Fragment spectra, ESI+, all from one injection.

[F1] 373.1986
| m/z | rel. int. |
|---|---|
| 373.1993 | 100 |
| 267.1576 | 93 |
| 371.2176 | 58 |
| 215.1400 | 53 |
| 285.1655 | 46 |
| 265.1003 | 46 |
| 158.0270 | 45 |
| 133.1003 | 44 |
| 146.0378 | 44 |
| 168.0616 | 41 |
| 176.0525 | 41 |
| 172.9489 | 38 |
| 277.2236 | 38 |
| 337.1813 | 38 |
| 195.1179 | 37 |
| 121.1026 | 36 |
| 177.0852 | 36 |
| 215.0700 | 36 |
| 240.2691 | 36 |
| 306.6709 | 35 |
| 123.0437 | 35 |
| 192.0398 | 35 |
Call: Best ion formula, uncertain: C20H30NaO5+. Some main peaks are unassigned, so the spectrum may be mixed. Observed at 542 s.

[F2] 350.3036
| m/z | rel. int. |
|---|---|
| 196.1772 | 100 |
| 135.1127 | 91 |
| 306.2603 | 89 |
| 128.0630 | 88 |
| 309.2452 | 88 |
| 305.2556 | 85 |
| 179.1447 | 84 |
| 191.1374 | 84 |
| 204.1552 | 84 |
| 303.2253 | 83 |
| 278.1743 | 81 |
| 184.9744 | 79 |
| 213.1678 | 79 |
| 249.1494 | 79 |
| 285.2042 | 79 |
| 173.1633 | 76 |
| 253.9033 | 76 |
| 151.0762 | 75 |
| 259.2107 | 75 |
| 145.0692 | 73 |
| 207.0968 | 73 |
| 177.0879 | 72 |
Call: Best ion formula, uncertain: C22H40NO2+. This scan alone may not settle the call. Observed at 836 s.

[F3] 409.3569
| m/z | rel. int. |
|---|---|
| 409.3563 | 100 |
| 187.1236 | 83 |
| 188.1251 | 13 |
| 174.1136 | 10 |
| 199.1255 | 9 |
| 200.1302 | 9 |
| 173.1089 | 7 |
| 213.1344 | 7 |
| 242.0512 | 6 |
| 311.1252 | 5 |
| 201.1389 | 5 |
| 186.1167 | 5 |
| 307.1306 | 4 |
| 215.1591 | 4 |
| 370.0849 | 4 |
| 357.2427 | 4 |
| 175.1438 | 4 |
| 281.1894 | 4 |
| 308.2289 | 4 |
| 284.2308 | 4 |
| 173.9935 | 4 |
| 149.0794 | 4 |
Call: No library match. Tentative formulas, best first: C28H45N2+, score 0.10. Small ions: 174.1136 C8H16NO3+. Observed at 909 s.

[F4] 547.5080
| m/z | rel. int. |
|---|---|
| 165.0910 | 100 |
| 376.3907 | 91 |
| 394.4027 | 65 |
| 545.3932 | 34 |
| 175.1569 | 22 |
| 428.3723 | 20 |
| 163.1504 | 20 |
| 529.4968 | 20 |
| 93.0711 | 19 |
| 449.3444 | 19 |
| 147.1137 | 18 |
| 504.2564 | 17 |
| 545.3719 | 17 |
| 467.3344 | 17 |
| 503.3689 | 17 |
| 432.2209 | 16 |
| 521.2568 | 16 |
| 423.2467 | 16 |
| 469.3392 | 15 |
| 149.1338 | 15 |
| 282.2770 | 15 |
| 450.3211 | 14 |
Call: Best ion formula, uncertain: C36H67O3+. Some main peaks are unassigned, so the spectrum may be mixed. Observed at 762 s.

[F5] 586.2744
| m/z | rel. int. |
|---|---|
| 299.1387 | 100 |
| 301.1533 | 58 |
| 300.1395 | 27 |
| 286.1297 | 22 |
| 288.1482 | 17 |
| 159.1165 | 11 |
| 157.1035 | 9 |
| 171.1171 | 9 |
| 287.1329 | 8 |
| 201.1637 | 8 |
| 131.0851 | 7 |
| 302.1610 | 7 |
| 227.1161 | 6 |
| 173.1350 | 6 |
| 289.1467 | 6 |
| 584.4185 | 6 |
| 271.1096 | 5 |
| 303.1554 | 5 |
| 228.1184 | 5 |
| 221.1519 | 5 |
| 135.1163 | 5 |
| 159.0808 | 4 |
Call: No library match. No confident formula. Small ions: 171.1171 C13H15+, 159.1165 C12H15+, 131.0851 C10H11+. Observed at 801 s.

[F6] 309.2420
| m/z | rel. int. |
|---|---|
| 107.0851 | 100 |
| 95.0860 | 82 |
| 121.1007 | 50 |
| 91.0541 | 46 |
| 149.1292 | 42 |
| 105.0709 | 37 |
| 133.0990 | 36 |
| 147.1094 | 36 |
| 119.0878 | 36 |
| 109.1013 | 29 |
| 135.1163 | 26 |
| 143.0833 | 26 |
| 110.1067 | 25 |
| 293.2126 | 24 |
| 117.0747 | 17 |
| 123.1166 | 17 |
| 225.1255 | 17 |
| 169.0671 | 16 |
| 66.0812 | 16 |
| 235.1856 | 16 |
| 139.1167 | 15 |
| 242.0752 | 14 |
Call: The ion is C19H33O3+. Some main peaks are unassigned, so the spectrum may be mixed. Observed at 531 s.

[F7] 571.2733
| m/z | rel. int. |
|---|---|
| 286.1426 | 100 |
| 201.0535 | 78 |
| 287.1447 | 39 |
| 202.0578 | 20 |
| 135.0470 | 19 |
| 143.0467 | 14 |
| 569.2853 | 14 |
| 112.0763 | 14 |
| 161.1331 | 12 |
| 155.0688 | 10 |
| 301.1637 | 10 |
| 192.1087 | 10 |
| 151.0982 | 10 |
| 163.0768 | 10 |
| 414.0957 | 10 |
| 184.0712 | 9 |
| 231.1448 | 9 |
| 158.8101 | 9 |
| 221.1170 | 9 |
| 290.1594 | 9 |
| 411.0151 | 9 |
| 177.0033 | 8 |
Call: Possibly a dimer of the ion at 286.1426. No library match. No confident formula. Small ions: 161.1331 C12H17+, 112.0763 C6H10NO+. Observed at 530 s.

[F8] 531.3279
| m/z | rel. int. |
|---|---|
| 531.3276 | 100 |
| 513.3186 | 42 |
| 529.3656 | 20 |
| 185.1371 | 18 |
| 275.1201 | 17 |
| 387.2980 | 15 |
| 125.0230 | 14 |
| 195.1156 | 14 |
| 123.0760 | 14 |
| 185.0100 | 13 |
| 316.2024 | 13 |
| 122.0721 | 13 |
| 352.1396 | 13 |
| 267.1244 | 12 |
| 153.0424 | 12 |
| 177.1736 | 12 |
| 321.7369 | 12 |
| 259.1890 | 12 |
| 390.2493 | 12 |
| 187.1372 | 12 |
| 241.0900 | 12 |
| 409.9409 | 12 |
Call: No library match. No confident formula. Losses from the precursor: H2O to 513.3186. Observed at 538 s.

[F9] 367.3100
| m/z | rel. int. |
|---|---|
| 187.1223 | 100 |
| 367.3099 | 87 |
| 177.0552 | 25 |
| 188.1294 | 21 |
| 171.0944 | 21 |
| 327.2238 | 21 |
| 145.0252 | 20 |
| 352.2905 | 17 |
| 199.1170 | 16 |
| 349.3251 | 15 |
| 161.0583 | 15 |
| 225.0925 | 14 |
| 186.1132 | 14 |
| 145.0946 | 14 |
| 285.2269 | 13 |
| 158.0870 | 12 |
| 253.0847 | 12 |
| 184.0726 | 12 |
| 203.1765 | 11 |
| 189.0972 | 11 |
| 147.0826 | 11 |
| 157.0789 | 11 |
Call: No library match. No confident formula. Observed at 849 s.

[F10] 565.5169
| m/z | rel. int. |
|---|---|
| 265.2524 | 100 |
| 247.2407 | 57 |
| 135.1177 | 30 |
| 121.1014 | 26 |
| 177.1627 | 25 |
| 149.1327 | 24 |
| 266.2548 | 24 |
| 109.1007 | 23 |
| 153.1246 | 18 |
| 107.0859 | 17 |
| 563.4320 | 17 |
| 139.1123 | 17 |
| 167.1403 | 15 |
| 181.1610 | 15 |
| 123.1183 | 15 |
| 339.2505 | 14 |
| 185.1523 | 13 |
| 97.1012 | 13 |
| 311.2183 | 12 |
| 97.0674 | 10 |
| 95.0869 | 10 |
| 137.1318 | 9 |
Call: Best ion formula, uncertain: C36H69O4+. This spectrum alone may not be enough to confirm it. Estimated probability 0.59. Observed at 762 s.
Peaks: 97.1012 = C7H13+; 107.0859 = C8H11+; 109.1007 = C8H13+; 121.1014 = C9H13+; 135.1177 = C10H15+; 137.1318 = C10H17+; 139.1123 = C9H15O+; 149.1327 = C11H17+; 265.2524 = C18H33O+

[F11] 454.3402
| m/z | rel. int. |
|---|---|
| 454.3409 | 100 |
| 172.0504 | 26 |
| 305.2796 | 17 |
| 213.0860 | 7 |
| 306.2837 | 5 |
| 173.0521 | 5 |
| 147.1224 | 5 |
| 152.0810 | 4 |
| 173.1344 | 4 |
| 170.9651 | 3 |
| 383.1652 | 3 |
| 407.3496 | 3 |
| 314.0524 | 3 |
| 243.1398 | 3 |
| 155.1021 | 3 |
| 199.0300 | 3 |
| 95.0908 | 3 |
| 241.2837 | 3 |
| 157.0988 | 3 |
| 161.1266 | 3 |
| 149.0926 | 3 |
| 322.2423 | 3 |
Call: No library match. No confident formula. Small ions: 149.0926 C5H13N2O3+. Observed at 765 s.

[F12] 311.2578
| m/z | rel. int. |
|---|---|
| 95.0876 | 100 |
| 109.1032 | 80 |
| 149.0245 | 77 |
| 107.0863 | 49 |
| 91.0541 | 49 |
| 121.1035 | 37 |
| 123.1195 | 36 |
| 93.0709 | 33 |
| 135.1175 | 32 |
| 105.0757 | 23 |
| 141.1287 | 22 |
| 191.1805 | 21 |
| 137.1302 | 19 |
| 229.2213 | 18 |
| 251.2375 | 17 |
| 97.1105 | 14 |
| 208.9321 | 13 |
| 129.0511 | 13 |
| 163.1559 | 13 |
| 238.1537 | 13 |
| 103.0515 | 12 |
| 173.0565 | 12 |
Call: The ion is C19H35O3+. Some main peaks are unassigned, so the spectrum may be mixed. Observed at 597 s.

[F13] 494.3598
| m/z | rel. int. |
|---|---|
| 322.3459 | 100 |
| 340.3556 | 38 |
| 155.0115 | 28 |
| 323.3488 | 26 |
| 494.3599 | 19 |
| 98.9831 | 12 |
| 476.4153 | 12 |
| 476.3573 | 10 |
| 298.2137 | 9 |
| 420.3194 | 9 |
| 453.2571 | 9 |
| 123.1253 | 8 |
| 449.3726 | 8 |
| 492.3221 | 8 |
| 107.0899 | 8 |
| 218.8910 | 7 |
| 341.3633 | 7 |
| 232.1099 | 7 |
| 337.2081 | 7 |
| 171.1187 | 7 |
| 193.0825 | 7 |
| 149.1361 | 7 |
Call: Likely the lipid LPE O-20:1 (C25H52NO6P, [M+H]+). Estimated probability 0.76. Observed at 686 s.
Peaks: 155.0115 = C3H8O5P+; 232.1099 = C10H19NO3P+; 298.2137 = C13H33NO4P+ (loss of C12H20O2); 322.3459 = C22H44N+ (loss of C3H9O6P); 494.3599 = precursor

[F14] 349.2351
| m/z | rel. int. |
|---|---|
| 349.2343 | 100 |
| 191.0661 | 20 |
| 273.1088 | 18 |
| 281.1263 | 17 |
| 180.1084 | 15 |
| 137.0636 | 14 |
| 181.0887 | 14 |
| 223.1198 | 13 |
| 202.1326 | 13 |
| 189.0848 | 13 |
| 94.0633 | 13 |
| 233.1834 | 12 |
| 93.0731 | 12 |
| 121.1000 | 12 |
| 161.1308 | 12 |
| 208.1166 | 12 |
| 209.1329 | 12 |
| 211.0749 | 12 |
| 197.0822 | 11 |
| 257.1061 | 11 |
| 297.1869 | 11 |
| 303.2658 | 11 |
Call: The ion is C19H34NaO4+. This ion alone may not settle the call. Observed at 531 s.

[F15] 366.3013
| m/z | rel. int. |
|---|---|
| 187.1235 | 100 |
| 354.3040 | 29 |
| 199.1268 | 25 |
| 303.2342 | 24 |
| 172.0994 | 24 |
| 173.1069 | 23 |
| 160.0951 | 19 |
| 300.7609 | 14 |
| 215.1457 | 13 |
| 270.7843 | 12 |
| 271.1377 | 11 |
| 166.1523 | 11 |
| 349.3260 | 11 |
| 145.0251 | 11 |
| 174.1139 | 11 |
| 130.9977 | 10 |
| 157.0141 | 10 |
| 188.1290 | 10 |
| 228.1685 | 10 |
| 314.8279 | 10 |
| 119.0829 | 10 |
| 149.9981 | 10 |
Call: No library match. No confident formula. Observed at 889 s.

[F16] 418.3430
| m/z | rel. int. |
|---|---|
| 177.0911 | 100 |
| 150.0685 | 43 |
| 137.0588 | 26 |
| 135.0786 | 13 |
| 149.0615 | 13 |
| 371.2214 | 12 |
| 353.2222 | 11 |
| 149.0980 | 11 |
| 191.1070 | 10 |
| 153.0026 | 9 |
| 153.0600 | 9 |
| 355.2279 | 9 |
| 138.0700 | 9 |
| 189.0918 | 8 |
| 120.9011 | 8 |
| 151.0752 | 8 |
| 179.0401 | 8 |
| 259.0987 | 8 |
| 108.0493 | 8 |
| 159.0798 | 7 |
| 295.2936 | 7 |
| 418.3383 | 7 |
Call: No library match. Tentative formulas, best first: C25H44N3O2+, score 0.21. Observed at 798 s.

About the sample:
Source: Homo sapiens
Mass spectrometer: maXis
Study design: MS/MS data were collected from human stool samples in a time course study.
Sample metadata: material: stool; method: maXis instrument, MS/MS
Data set: Human Stool Study from Human Stool
